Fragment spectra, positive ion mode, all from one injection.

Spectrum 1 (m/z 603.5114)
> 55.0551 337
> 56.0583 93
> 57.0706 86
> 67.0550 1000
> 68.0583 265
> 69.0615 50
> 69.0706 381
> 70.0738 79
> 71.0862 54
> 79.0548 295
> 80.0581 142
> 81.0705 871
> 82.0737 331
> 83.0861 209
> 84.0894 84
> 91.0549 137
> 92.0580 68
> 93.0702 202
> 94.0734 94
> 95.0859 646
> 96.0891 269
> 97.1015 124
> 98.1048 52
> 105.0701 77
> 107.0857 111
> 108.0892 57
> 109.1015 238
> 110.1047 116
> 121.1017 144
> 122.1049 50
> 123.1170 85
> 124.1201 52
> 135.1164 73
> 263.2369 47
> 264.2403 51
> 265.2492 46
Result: Fragments with one fitting formula: 135.1164 C10H15+, 123.1170 C9H15+, 121.1017 C9H13+, 109.1015 C8H13+, 107.0857 C8H11+, 105.0701 C8H9+, 97.1015 C7H13+, 95.0859 C7H11+, 93.0702 C7H9+, 91.0549 C7H7+, 83.0861 C6H11+, 81.0705 C6H9+, 79.0548 C6H7+, 71.0862 C5H11+, 69.0706 C5H9+, 67.0550 C5H7+, 57.0706 C4H9+, 55.0551 C4H7+. Ranked ion formulas (unconfirmed): C42H67O2+, score 0.48. Retention time: 901 s. CE 40.

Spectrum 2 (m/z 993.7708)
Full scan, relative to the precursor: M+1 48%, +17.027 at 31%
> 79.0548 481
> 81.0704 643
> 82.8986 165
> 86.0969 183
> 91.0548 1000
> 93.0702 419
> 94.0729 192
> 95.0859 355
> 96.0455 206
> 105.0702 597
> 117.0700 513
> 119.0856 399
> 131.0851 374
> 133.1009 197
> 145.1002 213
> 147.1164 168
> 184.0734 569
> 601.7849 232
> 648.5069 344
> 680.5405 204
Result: Fragments with one fitting formula: 147.1164 C11H15+, 133.1009 C10H13+, 131.0851 C10H11+, 119.0856 C9H11+, 117.0700 C9H9+, 105.0702 C8H9+, 96.0455 C5H6NO+, 95.0859 C7H11+, 93.0702 C7H9+, 91.0548 C7H7+, 86.0969 C5H12N+, 81.0704 C6H9+, 79.0548 C6H7+. Commonly read as 91.0548 (benzyl or tropylium), though other structures fit. Retention time: 900 s. CE 40.

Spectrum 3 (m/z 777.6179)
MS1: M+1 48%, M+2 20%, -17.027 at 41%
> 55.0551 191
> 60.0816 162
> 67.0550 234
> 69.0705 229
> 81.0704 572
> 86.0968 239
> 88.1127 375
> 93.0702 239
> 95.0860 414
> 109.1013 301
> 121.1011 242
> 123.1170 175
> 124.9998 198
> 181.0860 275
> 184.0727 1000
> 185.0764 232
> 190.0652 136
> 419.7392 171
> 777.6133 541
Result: Fragments with one fitting formula: 123.1170 C9H15+, 121.1011 C9H13+, 109.1013 C8H13+, 95.0860 C7H11+, 93.0702 C7H9+, 88.1127 C5H14N+, 86.0968 C5H12N+, 81.0704 C6H9+, 69.0705 C5H9+, 67.0550 C5H7+, 60.0816 C3H10N+, 55.0551 C4H7+. Retention time: 892 s. CE 40.

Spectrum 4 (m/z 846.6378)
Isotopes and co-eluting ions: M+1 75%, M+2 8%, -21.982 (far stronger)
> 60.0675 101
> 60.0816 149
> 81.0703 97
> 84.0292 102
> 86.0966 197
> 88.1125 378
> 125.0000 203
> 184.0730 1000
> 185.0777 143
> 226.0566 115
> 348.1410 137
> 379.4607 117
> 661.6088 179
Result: Ion C50H89NO7P+, likely [M+H]+ of C50H88NO7P; structure open. (p = 0.74). Retention time: 863 s. CE 40.
Peaks: 125.0000 C2H6O4P+ | 88.1125 C5H14N+ | 86.0966 C5H12N+ | 81.0703 C6H9+ | 60.0816 C3H10N+

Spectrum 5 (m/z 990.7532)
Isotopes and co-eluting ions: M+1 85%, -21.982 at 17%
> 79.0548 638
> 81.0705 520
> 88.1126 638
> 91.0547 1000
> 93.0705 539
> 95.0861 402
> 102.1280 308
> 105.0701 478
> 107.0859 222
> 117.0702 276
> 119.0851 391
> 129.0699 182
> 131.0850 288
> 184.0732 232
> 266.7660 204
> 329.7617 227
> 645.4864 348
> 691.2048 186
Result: Tentative composition C65H100NO6+. (p = 0.80). Retention time: 894 s. CE 40.
Peaks: 645.4864 C43H65O4+ | 131.0850 C10H11+ | 129.0699 C10H9+ | 119.0851 C9H11+ | 117.0702 C9H9+ | 107.0859 C8H11+ | 105.0701 C8H9+ | 95.0861 C7H11+ | 93.0705 C7H9+ | 91.0547 C7H7+ | 81.0705 C6H9+ | 79.0548 C6H7+

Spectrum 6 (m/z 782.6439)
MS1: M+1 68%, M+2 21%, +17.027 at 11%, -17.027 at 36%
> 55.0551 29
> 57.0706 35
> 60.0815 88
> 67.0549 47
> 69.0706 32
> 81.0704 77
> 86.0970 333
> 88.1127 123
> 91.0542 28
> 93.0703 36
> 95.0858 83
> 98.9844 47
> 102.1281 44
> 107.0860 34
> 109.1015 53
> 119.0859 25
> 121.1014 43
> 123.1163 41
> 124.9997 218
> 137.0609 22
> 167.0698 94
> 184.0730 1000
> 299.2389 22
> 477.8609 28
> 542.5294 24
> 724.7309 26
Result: Fragments with one fitting formula: 109.1015 C8H13+, 95.0858 C7H11+, 88.1127 C5H14N+, 86.0970 C5H12N+, 81.0704 C6H9+, 60.0815 C3H10N+. Retention time: 882 s. CE 40.

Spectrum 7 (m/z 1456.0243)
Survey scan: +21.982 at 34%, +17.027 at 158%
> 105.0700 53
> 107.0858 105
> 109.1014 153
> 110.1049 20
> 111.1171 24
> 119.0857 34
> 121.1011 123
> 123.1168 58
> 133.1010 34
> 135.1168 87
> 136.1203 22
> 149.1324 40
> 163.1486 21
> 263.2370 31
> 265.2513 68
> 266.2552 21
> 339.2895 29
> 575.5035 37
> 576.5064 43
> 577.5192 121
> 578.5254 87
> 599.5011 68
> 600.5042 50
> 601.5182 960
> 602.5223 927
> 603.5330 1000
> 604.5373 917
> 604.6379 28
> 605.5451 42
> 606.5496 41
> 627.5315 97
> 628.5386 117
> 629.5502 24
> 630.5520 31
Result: Tentative composition C81H149O17P2+. This ion alone may not settle the call. Much of the strong signal is not assigned to this ion. Retention time: 946 s. CE 40.

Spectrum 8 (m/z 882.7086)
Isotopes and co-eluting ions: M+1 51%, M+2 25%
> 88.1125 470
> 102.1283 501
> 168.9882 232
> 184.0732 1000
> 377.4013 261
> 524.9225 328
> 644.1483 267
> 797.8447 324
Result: Fragments with one fitting formula: 102.1283 C6H16N+, 88.1125 C5H14N+. Retention time: 862 s. CE 40.

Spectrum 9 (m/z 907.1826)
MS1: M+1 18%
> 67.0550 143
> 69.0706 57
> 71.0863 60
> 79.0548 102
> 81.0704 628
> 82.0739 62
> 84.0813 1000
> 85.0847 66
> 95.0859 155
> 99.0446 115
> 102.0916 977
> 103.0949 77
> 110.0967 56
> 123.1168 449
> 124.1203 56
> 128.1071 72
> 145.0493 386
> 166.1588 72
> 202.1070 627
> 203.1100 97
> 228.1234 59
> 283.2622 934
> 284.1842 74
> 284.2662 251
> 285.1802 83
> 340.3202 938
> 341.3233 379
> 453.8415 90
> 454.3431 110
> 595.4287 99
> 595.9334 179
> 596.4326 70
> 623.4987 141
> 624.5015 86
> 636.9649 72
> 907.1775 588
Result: Fragments with one fitting formula: 166.1588 C11H20N+, 123.1168 C9H15+, 110.0967 C7H12N+, 99.0446 C5H7O2+, 95.0859 C7H11+, 84.0813 C5H10N+, 81.0704 C6H9+, 79.0548 C6H7+, 71.0863 C5H11+, 69.0706 C5H9+, 67.0550 C5H7+. Commonly read as 84.0813 (lysine or pipecolate immonium), though other structures fit. Retention time: 910 s. CE 40.

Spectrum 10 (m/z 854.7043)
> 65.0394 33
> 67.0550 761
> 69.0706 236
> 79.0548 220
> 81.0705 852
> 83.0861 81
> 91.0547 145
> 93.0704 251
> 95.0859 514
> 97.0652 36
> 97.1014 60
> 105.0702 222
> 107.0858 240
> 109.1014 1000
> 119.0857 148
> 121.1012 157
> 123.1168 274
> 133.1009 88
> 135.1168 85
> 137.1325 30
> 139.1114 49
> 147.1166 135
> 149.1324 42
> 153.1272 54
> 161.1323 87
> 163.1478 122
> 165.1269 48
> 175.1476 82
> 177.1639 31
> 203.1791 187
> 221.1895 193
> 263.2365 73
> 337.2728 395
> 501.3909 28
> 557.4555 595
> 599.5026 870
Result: Fragments with one fitting formula: 163.1478 C12H19+, 161.1323 C12H17+, 147.1166 C11H15+, 135.1168 C10H15+, 133.1009 C10H13+, 123.1168 C9H15+, 121.1012 C9H13+, 119.0857 C9H11+, 109.1014 C8H13+, 107.0858 C8H11+, 105.0702 C8H9+, 97.1014 C7H13+, 95.0859 C7H11+, 93.0704 C7H9+, 91.0547 C7H7+, 83.0861 C6H11+, 81.0705 C6H9+, 79.0548 C6H7+, 69.0706 C5H9+, 67.0550 C5H7+. The spectrum may be mixed. Retention time: 904 s. CE 40.

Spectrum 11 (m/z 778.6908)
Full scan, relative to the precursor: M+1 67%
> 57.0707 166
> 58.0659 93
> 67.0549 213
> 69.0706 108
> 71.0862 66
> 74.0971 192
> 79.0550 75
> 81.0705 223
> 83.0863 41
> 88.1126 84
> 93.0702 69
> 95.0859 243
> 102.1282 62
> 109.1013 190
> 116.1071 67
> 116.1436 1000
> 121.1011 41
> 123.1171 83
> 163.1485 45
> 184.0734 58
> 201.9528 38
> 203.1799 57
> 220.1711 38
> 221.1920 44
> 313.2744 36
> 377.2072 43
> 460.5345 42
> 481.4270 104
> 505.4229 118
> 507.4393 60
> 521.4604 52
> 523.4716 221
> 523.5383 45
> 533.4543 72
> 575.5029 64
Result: Tentative composition C48H92NO6+. Class: Glycerolipids. (p = 0.80). Retention time: 919 s. CE 40.
Peaks: 575.5029 C37H67O4+ | 523.4716 C33H63O4+ | 521.4604 C33H61O4+ | 507.4393 C32H59O4+ | 481.4270 C30H57O4+ | 221.1920 C15H25O+ | 203.1799 C15H23+ | 163.1485 C12H19+ | 123.1171 C9H15+ | 121.1011 C9H13+ | 109.1013 C8H13+ | 95.0859 C7H11+ | 93.0702 C7H9+ | 83.0863 C6H11+ | 81.0705 C6H9+ | 79.0550 C6H7+ | 71.0862 C5H11+ | 69.0706 C5H9+ | 67.0549 C5H7+ | 57.0707 C4H9+

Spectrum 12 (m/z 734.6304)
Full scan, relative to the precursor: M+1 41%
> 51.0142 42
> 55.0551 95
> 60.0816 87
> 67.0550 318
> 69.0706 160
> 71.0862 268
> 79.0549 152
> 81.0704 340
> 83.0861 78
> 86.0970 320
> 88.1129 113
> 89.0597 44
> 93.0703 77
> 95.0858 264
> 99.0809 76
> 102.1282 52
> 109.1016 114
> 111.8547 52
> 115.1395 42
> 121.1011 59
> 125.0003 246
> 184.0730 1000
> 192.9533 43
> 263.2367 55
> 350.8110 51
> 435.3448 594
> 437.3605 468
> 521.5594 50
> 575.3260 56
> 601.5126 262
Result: Fragments with one fitting formula: 121.1011 C9H13+, 109.1016 C8H13+, 102.1282 C6H16N+, 99.0809 C6H11O+, 95.0858 C7H11+, 93.0703 C7H9+, 88.1129 C5H14N+, 86.0970 C5H12N+, 83.0861 C6H11+, 81.0704 C6H9+, 79.0549 C6H7+, 71.0862 C5H11+, 69.0706 C5H9+, 67.0550 C5H7+, 60.0816 C3H10N+, 55.0551 C4H7+. Retention time: 862 s. CE 40.

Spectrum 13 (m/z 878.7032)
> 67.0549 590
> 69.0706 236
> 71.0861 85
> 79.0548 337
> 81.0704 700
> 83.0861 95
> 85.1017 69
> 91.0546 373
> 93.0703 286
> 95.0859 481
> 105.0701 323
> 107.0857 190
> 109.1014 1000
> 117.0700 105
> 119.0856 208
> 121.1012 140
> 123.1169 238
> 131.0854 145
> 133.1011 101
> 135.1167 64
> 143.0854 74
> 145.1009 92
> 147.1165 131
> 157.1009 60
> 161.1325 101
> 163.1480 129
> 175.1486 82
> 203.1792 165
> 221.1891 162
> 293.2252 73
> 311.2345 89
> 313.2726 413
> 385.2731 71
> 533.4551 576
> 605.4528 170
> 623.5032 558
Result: Fragments with one fitting formula: 163.1480 C12H19+, 161.1325 C12H17+, 157.1009 C12H13+, 147.1165 C11H15+, 145.1009 C11H13+, 143.0854 C11H11+, 135.1167 C10H15+, 133.1011 C10H13+, 131.0854 C10H11+, 123.1169 C9H15+, 121.1012 C9H13+, 119.0856 C9H11+, 117.0700 C9H9+, 109.1014 C8H13+, 107.0857 C8H11+, 105.0701 C8H9+, 95.0859 C7H11+, 93.0703 C7H9+, 91.0546 C7H7+, 85.1017 C6H13+, 83.0861 C6H11+, 81.0704 C6H9+, 79.0548 C6H7+, 71.0861 C5H11+, 69.0706 C5H9+, 67.0549 C5H7+. Commonly read as 91.0546 (benzyl or tropylium), though other structures fit. The spectrum may be mixed. Retention time: 908 s. CE 40.

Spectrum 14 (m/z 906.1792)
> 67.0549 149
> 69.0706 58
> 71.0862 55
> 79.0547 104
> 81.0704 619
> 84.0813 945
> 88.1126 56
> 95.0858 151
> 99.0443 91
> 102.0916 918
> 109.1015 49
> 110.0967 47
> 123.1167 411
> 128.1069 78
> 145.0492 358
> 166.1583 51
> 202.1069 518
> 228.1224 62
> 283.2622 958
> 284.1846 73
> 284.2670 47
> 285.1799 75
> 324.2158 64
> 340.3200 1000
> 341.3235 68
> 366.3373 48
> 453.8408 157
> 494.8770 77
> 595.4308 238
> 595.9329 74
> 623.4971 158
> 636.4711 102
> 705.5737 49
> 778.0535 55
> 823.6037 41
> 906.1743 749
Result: Fragments with one fitting formula: 123.1167 C9H15+, 95.0858 C7H11+, 88.1126 C5H14N+, 84.0813 C5H10N+, 81.0704 C6H9+, 79.0547 C6H7+, 71.0862 C5H11+, 69.0706 C5H9+, 67.0549 C5H7+. Commonly read as 84.0813 (lysine or pipecolate immonium), though other structures fit. The spectrum may be mixed. Retention time: 910 s. CE 40.

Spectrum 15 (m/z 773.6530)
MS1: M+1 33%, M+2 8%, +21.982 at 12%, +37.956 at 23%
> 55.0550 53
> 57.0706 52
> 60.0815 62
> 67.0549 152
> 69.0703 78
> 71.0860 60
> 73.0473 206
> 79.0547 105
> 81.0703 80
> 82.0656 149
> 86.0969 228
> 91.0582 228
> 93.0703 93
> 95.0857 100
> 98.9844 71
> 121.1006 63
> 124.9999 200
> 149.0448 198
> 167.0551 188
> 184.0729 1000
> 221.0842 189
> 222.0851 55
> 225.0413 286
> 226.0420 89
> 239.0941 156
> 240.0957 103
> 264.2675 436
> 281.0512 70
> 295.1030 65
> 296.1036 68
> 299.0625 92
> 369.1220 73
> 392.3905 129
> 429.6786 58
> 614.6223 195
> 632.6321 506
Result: Tentative composition C44H90N2O6P+. (p = 0.56). Retention time: 849 s. CE 40.
Peaks: 632.6321 C42H82NO2+ | 614.6223 C42H80NO+ | 392.3905 C26H50NO+ | 124.9999 C2H6O4P+ | 121.1006 C9H13+ | 98.9844 H4O4P+ | 95.0857 C7H11+ | 93.0703 C7H9+ | 86.0969 C5H12N+ | 82.0656 C5H8N+ | 81.0703 C6H9+ | 79.0547 C6H7+ | 71.0860 C5H11+ | 69.0703 C5H9+ | 67.0549 C5H7+ | 60.0815 C3H10N+ | 57.0706 C4H9+ | 55.0550 C4H7+

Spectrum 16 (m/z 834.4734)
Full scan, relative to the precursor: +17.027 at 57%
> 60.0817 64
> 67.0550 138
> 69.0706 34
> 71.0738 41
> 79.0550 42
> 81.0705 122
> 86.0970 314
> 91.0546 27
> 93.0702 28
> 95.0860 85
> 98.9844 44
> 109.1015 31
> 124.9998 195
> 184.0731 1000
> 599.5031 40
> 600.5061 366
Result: Fragments with one fitting formula: 95.0860 C7H11+, 86.0970 C5H12N+, 81.0705 C6H9+, 67.0550 C5H7+, 60.0817 C3H10N+. Retention time: 900 s. CE 40.

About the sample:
Organism or sample type: Mus musculus
Mass spectrometer: Thermo Q Exactive Plus Orbitrap
Sample metadata: treatment: transverse aortic constriction; time: 2 weeks post-surgery; material: heart; genotype: Fgf21 floxed control (wild type); method: positive ion mode, reversed phase C18; sample source: Heart
Title: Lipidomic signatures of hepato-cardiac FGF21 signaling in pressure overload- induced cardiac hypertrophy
